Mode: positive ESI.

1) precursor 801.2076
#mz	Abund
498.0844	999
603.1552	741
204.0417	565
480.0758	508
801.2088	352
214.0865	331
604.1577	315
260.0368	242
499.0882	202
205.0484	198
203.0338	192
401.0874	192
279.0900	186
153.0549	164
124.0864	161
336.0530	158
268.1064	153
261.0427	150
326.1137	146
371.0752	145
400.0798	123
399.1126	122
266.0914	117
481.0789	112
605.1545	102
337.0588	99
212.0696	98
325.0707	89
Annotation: By mass alone: 153.0549 C8H9O3+, 124.0864 C6H10N3+. Observed at 5.4 min.

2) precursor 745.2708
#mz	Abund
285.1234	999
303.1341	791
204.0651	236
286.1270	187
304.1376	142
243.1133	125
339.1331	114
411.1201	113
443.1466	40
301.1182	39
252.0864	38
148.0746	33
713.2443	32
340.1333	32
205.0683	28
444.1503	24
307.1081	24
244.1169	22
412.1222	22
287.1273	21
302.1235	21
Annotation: Likely formula C38H40N4O12 ([M+H]+, ion C38H41N4O12+). Class: Tetrapyrroles and derivatives. Observed at 5.1 min.
Structure candidates for C38H40N4O12 [M+H]+, most likely first: COC(=O)C1C(=O)c2c([nH]c(Cc3[nH]c(C=O)c(C)c3CCOC(=O)CC(=O)O)c2C)C1c1[nH]c(C=C2NC(=O)C(C3CO3)=C2C)c(C)c1CCC(=O)O (in silico) 19%; other 81%
Assigned peaks: m/z 411.1201 C24H17N3O4+•; m/z 339.1331 C19H19N2O4+; m/z 303.1341 C16H19N2O4+; m/z 285.1234 C16H17N2O3+; m/z 243.1133 C14H15N2O2+; m/z 204.0651 C11H10NO3+

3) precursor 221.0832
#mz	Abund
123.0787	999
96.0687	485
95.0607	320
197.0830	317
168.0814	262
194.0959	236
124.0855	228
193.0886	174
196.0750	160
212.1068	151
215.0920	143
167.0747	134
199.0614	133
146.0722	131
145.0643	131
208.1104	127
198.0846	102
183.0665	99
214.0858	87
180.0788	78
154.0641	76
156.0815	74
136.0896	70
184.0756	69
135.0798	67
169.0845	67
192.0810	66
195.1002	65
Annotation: Precursor loses CO to 193.0886. By mass alone: 95.0607 C5H7N2+. Observed at 5.7 min.

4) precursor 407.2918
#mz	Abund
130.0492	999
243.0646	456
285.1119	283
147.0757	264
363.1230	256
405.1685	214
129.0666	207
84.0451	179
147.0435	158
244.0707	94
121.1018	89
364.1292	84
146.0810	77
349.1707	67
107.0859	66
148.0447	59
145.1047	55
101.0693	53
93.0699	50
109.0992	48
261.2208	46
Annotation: Best ion formula, uncertain: C23H39N2O4+. Class: Carboxylic acids and derivatives. Observed at 6.9 min.
Assigned peaks: m/z 261.2208 C18H29O+; m/z 147.0757 C5H11N2O3+; m/z 147.0435 C9H7O2+; m/z 146.0810 C6H12NO3+; m/z 130.0492 C5H8NO3+; m/z 129.0666 C5H9N2O2+; m/z 121.1018 C9H13+; m/z 107.0859 C8H11+; m/z 93.0699 C7H9+; m/z 84.0451 C4H6NO+

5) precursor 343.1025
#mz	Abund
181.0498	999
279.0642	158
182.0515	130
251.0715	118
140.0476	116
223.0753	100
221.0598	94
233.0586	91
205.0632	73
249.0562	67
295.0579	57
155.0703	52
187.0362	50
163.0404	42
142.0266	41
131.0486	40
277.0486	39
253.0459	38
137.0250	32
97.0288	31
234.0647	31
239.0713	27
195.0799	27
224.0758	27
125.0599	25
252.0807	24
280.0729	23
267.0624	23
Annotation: Likely formula C15H18O9 ([M+H]+, ion C15H19O9+). Observed at 4.2 min.
Assigned peaks: m/z 181.0498 C9H9O4+; m/z 155.0703 C8H11O3+; m/z 140.0476 C7H8O3+•

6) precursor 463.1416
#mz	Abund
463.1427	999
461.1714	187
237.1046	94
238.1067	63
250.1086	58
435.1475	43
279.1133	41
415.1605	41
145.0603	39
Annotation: Best ion formula, uncertain: C22H24N4NaO4S+. Another ion of the same compound would help confirm this. Observed at 5.7 min.

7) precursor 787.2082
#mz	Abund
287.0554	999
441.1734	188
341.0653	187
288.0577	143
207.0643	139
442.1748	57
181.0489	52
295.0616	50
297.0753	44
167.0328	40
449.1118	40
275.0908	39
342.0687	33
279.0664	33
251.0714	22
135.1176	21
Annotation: Composition C37H39O19+; not identified further. Class: Flavonoids. Observed at 4.1 min.
Structure candidates, most likely first: COc1cc(C=CC(=O)OCC2(O)COC(OC3C(Oc4cc(O)c5c(=O)cc(-c6ccc(O)c(O)c6)oc5c4)OC(CO)C(O)C3O)C2O)cc(OC)c1O as [M+H]+ 25%; Cyanidin 3-(6''-ferulylglucoside)-5-glucoside, COc1cc(C=CC(=O)OCC2OC(Oc3cc4c(OC5OC(CO)C(O)C(O)C5O)cc(O)cc4[o+]c3-c3ccc(O)c(O)c3)C(O)C(O)C2O)ccc1O as [M]+ 10%; COc1cc(C=CC(=O)OCC2OC(Oc3cc(O)cc4[o+]c(-c5ccc(O)c(O)c5)c(OC5OC(CO)C(O)C(O)C5O)cc34)C(O)C(O)C2O)ccc1O as [M]+ 6%; COc1cc(C=CC(=O)OCC2OC(OCC3OC(Oc4cc5c(O)cc(O)cc5[o+]c4-c4ccc(O)c(O)c4)C(O)C(O)C3O)C(O)C(O)C2O)ccc1O as [M]+ (in silico) 5%; other 54%
Assigned peaks: m/z 341.0653 C18H13O7+; m/z 297.0753 C17H13O5+; m/z 287.0554 C15H11O6+; m/z 207.0643 C11H11O4+; m/z 181.0489 C9H9O4+; m/z 167.0328 C8H7O4+

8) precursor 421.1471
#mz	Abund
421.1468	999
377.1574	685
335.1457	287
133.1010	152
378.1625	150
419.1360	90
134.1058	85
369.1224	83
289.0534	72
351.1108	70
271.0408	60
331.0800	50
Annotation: Likely formula C19H26O9 ([M+Na]+, ion C19H26NaO9+). Observed at 4.8 min.
Assigned peaks: m/z 421.1468 precursor; m/z 377.1574 C18H26NaO7+; m/z 335.1457 C16H24NaO6+; m/z 289.0534 C9H14NaO9+; m/z 133.1010 C10H13+

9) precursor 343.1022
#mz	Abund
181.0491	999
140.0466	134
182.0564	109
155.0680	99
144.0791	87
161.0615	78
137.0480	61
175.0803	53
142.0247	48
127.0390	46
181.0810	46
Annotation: [M+H-H2O]+ of C15H20O10; a weak lead is COc1cc(C(=O)OCC2OC(O)C(O)C(O)C2O)cc(OC)c1O or something close to it. Observed at 3.5 min.
Structure candidates, most likely first: COc1cc(C(=O)OCC2OC(O)C(O)C(O)C2O)cc(OC)c1O as [M+H-H2O]+ 43%; Benzoic acid + 1O, 2MeO, O-Hex, COc1cc(C(=O)OC2OC(CO)C(O)C(O)C2O)cc(OC)c1O as [M+H-H2O]+ 6%; COc1cc(C(=O)OC2C(O)OC(CO)C(O)C2O)cc(OC)c1O as [M+H-H2O]+ 5%; COc1cc(C(=O)OC2C(O)C(O)OC(CO)C2O)cc(OC)c1O as [M+H-H2O]+ (in silico) 5%; COc1cc2cc(OC)c1OC1OC(COC2=O)C(O)C(O)C1O as [M+H]+ 3%; other 38%
Assigned peaks: m/z 182.0564 C9H10O4+•; m/z 181.0491 C9H9O4+; m/z 140.0466 C7H8O3+•; m/z 127.0390 C6H7O3+

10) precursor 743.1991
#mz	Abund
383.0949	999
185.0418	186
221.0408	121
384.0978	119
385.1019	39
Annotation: Best ion formula, uncertain: C30H40NaO20+. Observed at 1.4 min.
Assigned peaks: m/z 383.0949 C15H20NaO10+; m/z 185.0418 C6H10NaO5+

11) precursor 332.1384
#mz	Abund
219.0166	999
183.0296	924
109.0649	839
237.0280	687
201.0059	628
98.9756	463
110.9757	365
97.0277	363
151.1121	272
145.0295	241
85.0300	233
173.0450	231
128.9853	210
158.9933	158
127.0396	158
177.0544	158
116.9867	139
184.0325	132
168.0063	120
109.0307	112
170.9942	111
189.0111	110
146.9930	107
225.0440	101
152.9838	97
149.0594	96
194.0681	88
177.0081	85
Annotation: By mass alone: 151.1121 C10H15O+, 109.0649 C7H9O+. Observed at 4.6 min.

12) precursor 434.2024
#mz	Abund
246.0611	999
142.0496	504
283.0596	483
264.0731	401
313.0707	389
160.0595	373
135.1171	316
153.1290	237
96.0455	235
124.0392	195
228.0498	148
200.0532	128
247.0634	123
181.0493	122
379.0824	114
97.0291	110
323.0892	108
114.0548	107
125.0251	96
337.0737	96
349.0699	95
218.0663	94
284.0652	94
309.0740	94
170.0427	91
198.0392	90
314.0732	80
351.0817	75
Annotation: Best ion formula, uncertain: C19H32NO10+. Observed at 3.8 min.
Assigned peaks: m/z 246.0611 C9H12NO7+; m/z 228.0498 C9H10NO6+; m/z 218.0663 C8H12NO6+; m/z 198.0392 C8H8NO5+; m/z 181.0493 C9H9O4+; m/z 160.0595 C6H10NO4+; m/z 135.1171 C10H15+; m/z 97.0291 C5H5O2+

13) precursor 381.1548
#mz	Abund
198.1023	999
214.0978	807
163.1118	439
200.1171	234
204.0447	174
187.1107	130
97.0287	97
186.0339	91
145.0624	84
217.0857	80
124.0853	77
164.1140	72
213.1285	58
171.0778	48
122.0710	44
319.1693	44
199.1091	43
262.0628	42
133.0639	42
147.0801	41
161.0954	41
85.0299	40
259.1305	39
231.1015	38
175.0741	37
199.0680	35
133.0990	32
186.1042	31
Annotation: By mass alone: 163.1118 C11H15O+, 97.0287 C5H5O2+. Observed at 4.9 min.

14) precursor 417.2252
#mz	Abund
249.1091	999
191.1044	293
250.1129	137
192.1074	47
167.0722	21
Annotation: Best ion formula, uncertain: C22H34NaO6+. Observed at 5.0 min.
Assigned peaks: m/z 249.1091 C12H18NaO4+; m/z 191.1044 C10H16NaO2+

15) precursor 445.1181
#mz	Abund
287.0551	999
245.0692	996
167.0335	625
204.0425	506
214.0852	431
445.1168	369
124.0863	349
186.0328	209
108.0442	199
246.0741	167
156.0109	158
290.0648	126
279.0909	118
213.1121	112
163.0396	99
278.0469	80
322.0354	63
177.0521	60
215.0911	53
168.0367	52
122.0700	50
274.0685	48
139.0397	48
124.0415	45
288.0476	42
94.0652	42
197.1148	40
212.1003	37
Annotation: By mass alone: 124.0863 C6H10N3+, 108.0442 C6H6NO+. Observed at 3.9 min.

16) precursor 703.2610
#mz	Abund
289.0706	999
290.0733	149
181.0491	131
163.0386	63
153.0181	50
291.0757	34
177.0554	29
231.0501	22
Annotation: Formula candidates: C36H39N4O11+ (score 0.22, explains 92%). Observed at 4.4 min.

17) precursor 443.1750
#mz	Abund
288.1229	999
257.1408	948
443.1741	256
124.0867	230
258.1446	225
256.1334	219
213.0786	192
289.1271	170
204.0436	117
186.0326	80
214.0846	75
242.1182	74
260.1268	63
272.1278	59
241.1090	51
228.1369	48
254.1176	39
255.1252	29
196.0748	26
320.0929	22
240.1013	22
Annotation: Formula candidates: C22H27N4O4S+ (score 0.73, explains 94%). The first would be C22H26N4O4S as [M+H]+. If C22H27N4O4S+: main product ions: 288.1229 C16H18NO4+, 272.1278 C16H18NO3+, 256.1334 C16H18NO2+, 242.1182 C15H16NO2+, 186.0326 C6H8N3O2S+, 124.0867 C6H10N3+. Observed at 5.5 min.

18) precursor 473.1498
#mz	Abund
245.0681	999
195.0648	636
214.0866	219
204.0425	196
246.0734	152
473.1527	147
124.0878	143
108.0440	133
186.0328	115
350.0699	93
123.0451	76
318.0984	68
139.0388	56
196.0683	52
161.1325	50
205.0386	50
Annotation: By mass alone: 139.0388 C7H7O3+, 108.0440 C6H6NO+. Observed at 4.9 min.

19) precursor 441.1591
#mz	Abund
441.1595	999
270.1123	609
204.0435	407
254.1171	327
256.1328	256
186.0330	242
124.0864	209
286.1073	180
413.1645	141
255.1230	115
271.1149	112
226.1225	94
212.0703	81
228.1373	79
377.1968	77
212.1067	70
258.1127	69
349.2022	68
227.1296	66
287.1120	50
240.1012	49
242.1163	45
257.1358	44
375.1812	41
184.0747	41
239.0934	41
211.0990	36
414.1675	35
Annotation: Likely formula C22H24N4O4S ([M+H]+, ion C22H25N4O4S+). Observed at 5.6 min.
Assigned peaks: m/z 441.1595 precursor; m/z 413.1645 C21H25N4O3S+; m/z 377.1968 C22H25N4O2+; m/z 375.1812 C22H23N4O2+; m/z 349.2022 C21H25N4O+; m/z 286.1073 C16H16NO4+; m/z 270.1123 C16H16NO3+; m/z 258.1127 C15H16NO3+; m/z 228.1373 C15H18NO+; m/z 227.1296 C13H15N4+; m/z 124.0864 C6H10N3+

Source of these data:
Source given for the study: food metagenome
Acquired on: maXis
Study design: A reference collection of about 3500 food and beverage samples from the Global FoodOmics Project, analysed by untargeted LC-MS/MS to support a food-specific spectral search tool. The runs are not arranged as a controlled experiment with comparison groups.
Extract: ethanol
Method: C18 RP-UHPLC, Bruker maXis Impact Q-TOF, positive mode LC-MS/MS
Material: food and beverage
Study: Global Foodomics dataset 3500
Keywords: food
Accession: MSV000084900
